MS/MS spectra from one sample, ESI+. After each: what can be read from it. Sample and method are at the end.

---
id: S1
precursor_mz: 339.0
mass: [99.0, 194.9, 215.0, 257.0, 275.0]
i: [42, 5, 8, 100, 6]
Reads as inorganic or metal-containing ion. Observed at 233 s.

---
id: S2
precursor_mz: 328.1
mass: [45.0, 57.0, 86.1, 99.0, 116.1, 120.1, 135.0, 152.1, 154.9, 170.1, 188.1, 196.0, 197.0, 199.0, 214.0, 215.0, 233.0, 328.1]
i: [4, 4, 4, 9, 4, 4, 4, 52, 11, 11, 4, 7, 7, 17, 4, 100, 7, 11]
Reads as inorganic or metal-containing ion. A better scan would help confirm this. Observed at 245 s.

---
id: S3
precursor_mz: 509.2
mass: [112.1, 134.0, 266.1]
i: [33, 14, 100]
Ion formula probably C16H26N10NaO8+. Observed at 224 s.

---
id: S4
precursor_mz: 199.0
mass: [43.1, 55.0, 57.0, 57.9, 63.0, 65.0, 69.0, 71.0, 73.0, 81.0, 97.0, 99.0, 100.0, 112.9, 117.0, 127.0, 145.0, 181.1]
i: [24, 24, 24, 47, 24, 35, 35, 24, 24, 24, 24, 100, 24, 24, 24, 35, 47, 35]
Reads as inorganic or metal-containing ion. A better scan would help confirm this. Observed at 232 s.

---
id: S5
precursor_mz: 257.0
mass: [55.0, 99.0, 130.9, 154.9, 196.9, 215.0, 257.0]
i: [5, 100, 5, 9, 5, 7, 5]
Reads as inorganic or metal-containing ion. Observed at 192 s.

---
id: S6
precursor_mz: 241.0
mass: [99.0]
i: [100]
Reads as inorganic or metal-containing ion. Observed at 258 s.

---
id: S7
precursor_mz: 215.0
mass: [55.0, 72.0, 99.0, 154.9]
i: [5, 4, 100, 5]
Reads as inorganic or metal-containing ion. Observed at 228 s.

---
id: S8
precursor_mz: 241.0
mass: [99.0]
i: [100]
Reads as inorganic or metal-containing ion. Observed at 193 s.

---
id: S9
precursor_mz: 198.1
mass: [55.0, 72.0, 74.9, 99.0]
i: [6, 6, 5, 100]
Reads as inorganic or metal-containing ion. Observed at 199 s.

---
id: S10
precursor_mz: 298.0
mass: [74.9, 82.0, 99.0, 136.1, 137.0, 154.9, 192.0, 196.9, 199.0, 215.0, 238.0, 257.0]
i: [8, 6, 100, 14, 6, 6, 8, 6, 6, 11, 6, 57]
Reads as inorganic or metal-containing ion. Observed at 231 s.

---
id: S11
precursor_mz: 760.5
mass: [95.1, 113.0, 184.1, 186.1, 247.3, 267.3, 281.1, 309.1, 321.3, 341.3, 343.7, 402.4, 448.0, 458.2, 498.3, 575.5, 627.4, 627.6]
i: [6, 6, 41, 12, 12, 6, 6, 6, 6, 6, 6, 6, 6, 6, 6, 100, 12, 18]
A weak lead: PS O-35:2, C41H78NO9P, [M+H]+. A better scan would help confirm this. Observed at 174 s.

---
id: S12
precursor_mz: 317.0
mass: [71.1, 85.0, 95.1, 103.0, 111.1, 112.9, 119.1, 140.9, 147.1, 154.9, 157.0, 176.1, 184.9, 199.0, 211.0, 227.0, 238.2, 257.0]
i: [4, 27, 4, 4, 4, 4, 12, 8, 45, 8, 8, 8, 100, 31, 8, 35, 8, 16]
Reads as inorganic or metal-containing ion. A better scan would help confirm this. Observed at 216 s.

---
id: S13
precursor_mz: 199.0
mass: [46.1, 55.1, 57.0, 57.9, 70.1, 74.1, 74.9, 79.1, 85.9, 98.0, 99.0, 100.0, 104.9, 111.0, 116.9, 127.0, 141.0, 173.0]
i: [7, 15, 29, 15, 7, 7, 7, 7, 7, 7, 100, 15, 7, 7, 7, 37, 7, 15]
Reads as inorganic or metal-containing ion. A better scan would help confirm this. Observed at 192 s.

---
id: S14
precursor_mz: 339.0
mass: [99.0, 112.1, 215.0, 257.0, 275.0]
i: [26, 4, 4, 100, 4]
Reads as inorganic or metal-containing ion. Observed at 194 s.

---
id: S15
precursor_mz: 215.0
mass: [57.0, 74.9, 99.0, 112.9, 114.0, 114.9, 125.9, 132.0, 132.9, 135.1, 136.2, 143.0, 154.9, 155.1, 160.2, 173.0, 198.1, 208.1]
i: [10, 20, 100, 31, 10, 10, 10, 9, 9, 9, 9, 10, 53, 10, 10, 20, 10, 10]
Reads as inorganic or metal-containing ion. A better scan would help confirm this. Observed at 191 s.

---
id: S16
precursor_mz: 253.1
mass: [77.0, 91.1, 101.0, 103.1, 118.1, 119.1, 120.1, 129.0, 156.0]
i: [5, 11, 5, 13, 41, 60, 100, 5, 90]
Ion formula probably C11H17N4O3+. This spectrum alone may not be enough to confirm it. Observed at 220 s.

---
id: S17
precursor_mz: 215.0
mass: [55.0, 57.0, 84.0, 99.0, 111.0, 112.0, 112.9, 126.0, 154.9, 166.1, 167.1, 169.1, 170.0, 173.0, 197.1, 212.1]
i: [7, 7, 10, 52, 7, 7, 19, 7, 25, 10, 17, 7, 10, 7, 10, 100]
Reads as inorganic or metal-containing ion. A better scan would help confirm this. Observed at 259 s.

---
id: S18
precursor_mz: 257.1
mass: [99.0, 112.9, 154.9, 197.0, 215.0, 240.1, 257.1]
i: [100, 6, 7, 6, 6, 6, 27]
Reads as inorganic or metal-containing ion. The spectrum may be mixed. Observed at 202 s.

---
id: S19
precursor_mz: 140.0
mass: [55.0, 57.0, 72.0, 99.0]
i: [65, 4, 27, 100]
Reads as inorganic or metal-containing ion. Observed at 189 s.

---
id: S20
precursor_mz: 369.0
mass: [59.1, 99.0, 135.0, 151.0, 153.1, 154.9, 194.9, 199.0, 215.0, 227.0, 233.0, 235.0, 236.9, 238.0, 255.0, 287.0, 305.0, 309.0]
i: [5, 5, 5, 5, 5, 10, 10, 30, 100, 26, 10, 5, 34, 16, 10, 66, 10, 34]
Reads as inorganic or metal-containing ion. A better scan would help confirm this. Observed at 229 s.

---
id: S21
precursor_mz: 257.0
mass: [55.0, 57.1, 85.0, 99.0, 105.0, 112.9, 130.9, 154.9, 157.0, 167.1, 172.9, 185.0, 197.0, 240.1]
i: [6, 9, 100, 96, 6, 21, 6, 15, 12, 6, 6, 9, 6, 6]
Reads as inorganic or metal-containing ion. A better scan would help confirm this. The spectrum may be mixed. Observed at 223 s.

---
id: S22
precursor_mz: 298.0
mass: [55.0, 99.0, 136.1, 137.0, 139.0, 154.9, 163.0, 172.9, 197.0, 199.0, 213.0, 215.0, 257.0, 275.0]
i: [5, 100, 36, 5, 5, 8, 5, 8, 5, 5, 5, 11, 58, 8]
Reads as inorganic or metal-containing ion. The spectrum may be mixed. Observed at 192 s.

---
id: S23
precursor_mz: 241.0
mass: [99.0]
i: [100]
Reads as inorganic or metal-containing ion. A better scan would help confirm this. Observed at 223 s.

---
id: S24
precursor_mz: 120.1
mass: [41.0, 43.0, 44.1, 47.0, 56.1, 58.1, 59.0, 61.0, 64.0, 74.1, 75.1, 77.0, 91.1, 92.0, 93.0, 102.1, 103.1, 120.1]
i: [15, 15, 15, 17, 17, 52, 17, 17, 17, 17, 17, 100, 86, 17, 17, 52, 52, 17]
Ion formula probably C5H14NS+. Observed at 200 s.

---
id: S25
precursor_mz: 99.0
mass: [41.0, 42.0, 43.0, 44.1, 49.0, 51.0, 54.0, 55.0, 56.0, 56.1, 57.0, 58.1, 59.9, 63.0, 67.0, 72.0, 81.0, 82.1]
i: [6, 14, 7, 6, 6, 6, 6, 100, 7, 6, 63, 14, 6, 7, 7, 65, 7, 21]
Reads as inorganic or metal-containing ion. Observed at 189 s.

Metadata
Sample origin: Homo sapiens
Mass spectrometer: ABI Sciex 6600 TripleTOF
Study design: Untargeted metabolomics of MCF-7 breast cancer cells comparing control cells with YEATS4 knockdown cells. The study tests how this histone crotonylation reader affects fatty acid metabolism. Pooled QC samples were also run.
Strain: MCF-7
Genotype: YEATS5 knockdown
Material: breast cancer cells
Sample metadata: chromatography: Reversed phase; ACQUITY UPLC BEH Amide (100 x 2.1mm,1.7um); sample source: MCF-7 cell
Dataset: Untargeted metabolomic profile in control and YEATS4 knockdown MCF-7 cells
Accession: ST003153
